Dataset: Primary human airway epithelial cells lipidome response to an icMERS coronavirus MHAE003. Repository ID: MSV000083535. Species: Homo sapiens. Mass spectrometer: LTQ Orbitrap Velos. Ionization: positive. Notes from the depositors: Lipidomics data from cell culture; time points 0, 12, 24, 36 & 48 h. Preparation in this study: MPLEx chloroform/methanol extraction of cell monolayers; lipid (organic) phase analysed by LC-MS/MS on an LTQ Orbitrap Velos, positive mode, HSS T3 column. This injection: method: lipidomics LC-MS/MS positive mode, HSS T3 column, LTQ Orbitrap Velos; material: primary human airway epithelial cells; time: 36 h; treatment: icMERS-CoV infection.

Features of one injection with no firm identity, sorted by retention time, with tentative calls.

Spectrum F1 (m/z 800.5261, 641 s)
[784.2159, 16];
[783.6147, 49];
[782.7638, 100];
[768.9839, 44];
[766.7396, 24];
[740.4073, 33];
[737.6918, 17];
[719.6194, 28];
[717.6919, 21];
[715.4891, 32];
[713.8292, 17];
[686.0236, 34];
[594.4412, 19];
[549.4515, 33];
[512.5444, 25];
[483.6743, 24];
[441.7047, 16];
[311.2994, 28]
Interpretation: Ion formula probably C42H70N7O8+. This ion alone may not settle the call. Some main peaks are unassigned, so the spectrum may be mixed.

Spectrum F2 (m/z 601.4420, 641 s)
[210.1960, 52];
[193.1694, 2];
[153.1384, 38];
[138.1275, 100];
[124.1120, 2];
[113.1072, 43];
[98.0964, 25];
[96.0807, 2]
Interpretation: By mass alone: 153.1384 C9H17N2+, 138.1275 C9H16N+, 113.1072 C6H13N2+, 98.0964 C6H12N+.

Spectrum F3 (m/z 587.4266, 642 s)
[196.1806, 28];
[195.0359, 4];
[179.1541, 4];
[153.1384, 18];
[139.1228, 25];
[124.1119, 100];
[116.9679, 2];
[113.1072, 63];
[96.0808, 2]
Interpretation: By mass alone: 153.1384 C9H17N2+, 139.1228 C8H15N2+, 124.1119 C8H14N+, 113.1072 C6H13N2+.

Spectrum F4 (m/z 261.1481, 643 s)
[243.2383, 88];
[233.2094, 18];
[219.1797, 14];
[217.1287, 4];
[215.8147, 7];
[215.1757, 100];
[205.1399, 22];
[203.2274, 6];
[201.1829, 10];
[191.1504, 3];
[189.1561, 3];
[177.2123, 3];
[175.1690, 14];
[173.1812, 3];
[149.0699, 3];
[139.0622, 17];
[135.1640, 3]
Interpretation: Ion formula C16H21O3+; adduct and structure open. This scan alone may not settle the call. Some main peaks are unassigned, so the spectrum may be mixed.

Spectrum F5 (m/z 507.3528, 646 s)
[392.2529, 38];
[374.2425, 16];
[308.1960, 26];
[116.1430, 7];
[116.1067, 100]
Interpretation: By mass alone: 116.1430 C7H18N+, 116.1067 C6H14NO+. Ranked ion formulas (unconfirmed): C27H47N4O5+ 0.15.

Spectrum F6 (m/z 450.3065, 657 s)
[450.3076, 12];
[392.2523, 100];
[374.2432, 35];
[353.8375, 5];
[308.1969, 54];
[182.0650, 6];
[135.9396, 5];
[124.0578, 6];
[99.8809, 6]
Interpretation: Not annotated.

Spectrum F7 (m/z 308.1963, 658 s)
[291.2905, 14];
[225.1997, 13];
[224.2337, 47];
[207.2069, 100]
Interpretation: Ion formula C16H26N3O3+; adduct and structure open. This scan alone may not settle the call. Some main peaks are unassigned, so the spectrum may be mixed.

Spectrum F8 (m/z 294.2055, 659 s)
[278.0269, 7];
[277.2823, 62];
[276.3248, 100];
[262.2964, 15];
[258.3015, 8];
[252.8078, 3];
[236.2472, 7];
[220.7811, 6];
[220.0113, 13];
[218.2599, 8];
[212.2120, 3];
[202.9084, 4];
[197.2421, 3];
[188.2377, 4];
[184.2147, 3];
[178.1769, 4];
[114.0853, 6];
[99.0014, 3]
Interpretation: Ion formula probably C17H28NO3+. This scan alone may not settle the call. Some main peaks are unassigned, so the spectrum may be mixed.

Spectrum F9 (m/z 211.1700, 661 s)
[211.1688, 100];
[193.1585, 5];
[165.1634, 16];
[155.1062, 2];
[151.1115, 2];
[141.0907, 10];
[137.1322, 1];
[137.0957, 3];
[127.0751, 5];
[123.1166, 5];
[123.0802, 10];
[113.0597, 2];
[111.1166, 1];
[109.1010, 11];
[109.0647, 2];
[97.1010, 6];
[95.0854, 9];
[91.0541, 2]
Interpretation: By mass alone: 165.1634 C12H21+, 155.1062 C9H15O2+, 151.1115 C10H15O+, 141.0907 C8H13O2+, 137.1322 C10H17+, 137.0957 C9H13O+, 127.0751 C7H11O2+, 123.1166 C9H15+, 123.0802 C8H11O+, 113.0597 C6H9O2+, 111.1166 C8H15+, 109.1010 C8H13+, 109.0647 C7H9O+, 97.1010 C7H13+, 95.0854 C7H11+.

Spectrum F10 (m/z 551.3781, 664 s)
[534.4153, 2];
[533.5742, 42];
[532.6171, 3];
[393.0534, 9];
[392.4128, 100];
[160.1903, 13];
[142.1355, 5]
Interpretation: Ion formula probably C29H51N4O6+. This ion alone may not settle the call. Some main peaks are unassigned, so the spectrum may be mixed.

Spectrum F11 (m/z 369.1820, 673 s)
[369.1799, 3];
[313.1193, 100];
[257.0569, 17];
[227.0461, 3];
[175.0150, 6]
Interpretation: Precursor loses C4H8 to 313.1193. Ranked ion formulas (unconfirmed): C19H30O5P+ 0.25.

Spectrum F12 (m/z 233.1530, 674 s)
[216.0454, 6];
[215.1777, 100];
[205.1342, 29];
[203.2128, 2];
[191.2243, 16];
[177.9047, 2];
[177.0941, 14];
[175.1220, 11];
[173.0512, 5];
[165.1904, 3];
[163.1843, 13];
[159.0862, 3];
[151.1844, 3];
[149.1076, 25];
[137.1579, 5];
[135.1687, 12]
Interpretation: Ion formula C15H21O2+; adduct and structure open. This scan alone may not settle the call. Some main peaks are unassigned, so the spectrum may be mixed.

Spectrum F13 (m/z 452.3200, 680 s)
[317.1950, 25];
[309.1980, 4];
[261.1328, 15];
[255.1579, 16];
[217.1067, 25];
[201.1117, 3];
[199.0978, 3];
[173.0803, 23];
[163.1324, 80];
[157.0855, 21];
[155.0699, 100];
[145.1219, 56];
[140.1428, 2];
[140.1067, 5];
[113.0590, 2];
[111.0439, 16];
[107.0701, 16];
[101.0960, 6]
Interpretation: Likely Bis[2-(2-butoxyethoxy)ethyl] hexandioate, CCCCOCCOCCOC(=O)CCCCC(=O)OCCOCCOCCCC (C22H42O8, [M+NH4]+).
Possible structures for C22H42O8 [M+NH4]+ (probability): Bis[2-(2-butoxyethoxy)ethyl] hexandioate, CCCCOCCOCCOC(=O)CCCCC(=O)OCCOCCOCCCC: 72%; bis[2-[2-(2-methylpropoxy)ethoxy]ethyl] hexanedioate, CC(C)COCCOCCOC(=O)CCCCC(=O)OCCOCCOCC(C)C: 7%; bis[2-(2-butoxyethoxy)ethyl] 3-methylpentanedioate, CCCCOCCOCCOC(=O)CC(C)CC(=O)OCCOCCOCCCC: 3%; none of these: 18%
Peak formulas, by exact mass: 101.0960 = C6H13O+ (*CCOCCCC); 107.0701 = C4H11O3+; 111.0439 = C6H7O2+; 145.1219 = C8H17O2+ (*CCOCCOCCCC); 155.0699 = C8H11O3+; 157.0855 = C8H13O3+; 163.1324 = C8H19O3+ (*OCCOCCOCCCC); 173.0803 = C8H13O4+; 217.1067 = C10H17O5+

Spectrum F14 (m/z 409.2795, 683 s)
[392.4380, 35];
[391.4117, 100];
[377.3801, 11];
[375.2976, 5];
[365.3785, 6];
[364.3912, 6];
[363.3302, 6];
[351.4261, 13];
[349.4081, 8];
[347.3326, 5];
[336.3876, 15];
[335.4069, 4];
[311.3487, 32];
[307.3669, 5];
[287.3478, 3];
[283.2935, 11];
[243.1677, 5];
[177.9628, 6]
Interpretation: Ion formula probably C21H37N4O4+. This ion alone may not settle the call. Some main peaks are unassigned, so the spectrum may be mixed.

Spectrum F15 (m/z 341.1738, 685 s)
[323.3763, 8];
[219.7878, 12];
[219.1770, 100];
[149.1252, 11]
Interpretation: Ion formula C21H25O4+; adduct and structure open. This scan alone may not settle the call. Some main peaks are unassigned, so the spectrum may be mixed.

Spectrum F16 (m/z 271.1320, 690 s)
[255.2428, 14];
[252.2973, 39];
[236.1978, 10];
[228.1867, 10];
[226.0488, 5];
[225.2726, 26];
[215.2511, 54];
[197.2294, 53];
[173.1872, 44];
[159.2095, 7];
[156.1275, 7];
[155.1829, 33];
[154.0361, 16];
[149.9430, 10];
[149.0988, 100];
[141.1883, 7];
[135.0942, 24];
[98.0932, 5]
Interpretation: Ion formula C17H19O3+; adduct and structure open. This scan alone may not settle the call. Some main peaks are unassigned, so the spectrum may be mixed.

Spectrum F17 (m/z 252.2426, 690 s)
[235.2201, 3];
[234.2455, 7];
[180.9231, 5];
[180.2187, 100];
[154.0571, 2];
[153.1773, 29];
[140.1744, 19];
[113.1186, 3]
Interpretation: Ion formula C15H30N3+; adduct and structure open. This scan alone may not settle the call. Some main peaks are unassigned, so the spectrum may be mixed.

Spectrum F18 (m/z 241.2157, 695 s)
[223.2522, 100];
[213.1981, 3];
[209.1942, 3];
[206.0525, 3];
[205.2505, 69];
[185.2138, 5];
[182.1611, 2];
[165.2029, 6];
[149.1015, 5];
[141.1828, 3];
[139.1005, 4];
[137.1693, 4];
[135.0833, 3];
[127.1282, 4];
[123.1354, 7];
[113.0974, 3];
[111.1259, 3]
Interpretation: Ion formula C15H29O2+; adduct and structure open. This scan alone may not settle the call. Some main peaks are unassigned, so the spectrum may be mixed.

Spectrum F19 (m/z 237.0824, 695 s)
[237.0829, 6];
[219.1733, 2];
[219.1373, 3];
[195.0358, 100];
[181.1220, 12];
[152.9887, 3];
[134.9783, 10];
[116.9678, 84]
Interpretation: Probably not a sample metabolite as such: calcium adduct ion, CaC8H21O3S+.

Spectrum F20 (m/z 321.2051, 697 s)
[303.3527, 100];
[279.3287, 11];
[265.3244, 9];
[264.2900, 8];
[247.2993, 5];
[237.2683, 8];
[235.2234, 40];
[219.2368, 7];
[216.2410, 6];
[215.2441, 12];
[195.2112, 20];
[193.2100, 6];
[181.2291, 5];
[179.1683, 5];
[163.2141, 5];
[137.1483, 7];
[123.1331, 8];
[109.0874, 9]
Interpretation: Ion formula probably C19H29O4+. This scan alone may not settle the call. Some main peaks are unassigned, so the spectrum may be mixed.

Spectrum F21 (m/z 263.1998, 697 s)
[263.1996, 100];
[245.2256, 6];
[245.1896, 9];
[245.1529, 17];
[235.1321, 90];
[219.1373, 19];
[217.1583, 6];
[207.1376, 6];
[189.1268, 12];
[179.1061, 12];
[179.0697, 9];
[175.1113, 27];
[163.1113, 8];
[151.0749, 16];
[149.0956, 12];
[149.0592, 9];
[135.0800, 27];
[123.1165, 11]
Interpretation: Ion formula probably C17H27O2+.
Peak formulas, by exact mass: 123.1165 = C9H15+ (loss of C8H12O2); 135.0800 = C9H11O+ (loss of C8H16O); 149.0592 = C9H9O2+ (loss of C8H18); 149.0956 = C10H13O+ (loss of C7H14O); 151.0749 = C9H11O2+ (loss of C8H16); 163.1113 = C11H15O+ (loss of C6H12O); 175.1113 = C12H15O+ (loss of C5H12O); 179.1061 = C11H15O2+ (loss of C6H12); 189.1268 = C13H17O+ (loss of C4H10O); 207.1376 = C13H19O2+ (loss of C4H8); 217.1583 = C15H21O+ (loss of C2H6O); 219.1373 = C14H19O2+ (loss of C3H8); 245.1896 = C17H25O+ (loss of H2O); 263.1996 = C17H27O2+ precursor

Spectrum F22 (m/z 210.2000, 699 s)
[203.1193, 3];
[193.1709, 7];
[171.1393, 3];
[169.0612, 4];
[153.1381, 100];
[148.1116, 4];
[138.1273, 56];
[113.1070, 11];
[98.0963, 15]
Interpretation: No confident match or formula.

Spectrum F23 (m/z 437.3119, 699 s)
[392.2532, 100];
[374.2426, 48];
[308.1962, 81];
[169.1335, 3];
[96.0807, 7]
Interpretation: Ion formula probably C23H41N4O4+.
Peak formulas, by exact mass: 96.0807 = C6H10N+; 308.1962 = C16H26N3O3+ (loss of C7H15NO); 374.2426 = C21H32N3O3+ (loss of C2H9NO); 392.2532 = C21H34N3O4+ (loss of C2H7N)

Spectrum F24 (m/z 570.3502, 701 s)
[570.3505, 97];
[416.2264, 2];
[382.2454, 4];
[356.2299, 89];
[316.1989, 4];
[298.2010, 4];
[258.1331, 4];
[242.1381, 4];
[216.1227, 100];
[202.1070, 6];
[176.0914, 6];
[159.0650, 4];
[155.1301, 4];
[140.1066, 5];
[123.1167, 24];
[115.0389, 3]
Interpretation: By mass alone: 140.1066 C8H14NO+, 123.1167 C9H15+. Ranked ion formulas (unconfirmed): C28H54NNaO7P+ 0.18.

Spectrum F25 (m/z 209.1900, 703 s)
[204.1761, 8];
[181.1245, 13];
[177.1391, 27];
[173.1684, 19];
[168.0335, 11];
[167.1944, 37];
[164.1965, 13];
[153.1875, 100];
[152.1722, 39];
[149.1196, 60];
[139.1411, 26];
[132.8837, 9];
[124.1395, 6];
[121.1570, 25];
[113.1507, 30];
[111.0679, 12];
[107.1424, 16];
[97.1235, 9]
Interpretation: Ion formula probably C14H25O+. This scan alone may not settle the call. Some main peaks are unassigned, so the spectrum may be mixed.
